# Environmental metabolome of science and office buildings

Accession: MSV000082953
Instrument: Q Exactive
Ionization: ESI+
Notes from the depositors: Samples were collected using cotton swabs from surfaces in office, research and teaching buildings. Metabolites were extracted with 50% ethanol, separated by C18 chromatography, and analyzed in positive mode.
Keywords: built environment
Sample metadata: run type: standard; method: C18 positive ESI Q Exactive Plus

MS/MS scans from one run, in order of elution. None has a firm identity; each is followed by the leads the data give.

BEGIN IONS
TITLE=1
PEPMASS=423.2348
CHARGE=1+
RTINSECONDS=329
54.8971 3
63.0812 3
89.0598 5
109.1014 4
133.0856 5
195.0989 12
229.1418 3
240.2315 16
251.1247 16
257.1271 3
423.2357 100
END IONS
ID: Ion C21H36NaO7+, likely [M+Na]+ of C21H36O7; structure open.

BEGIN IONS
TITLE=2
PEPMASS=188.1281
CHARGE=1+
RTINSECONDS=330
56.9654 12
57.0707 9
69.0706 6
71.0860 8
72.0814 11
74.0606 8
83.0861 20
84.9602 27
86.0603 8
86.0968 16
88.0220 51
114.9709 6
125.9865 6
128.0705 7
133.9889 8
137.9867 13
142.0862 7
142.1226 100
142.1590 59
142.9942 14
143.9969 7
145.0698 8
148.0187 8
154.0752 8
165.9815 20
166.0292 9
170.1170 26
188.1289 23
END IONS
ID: Ion C9H18NO3+, likely [M+H]+ of C9H17NO3; structure open.

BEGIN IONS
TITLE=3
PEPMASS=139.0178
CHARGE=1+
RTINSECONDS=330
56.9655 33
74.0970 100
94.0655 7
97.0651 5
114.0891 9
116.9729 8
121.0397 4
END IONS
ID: Formula: undetermined. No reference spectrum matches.
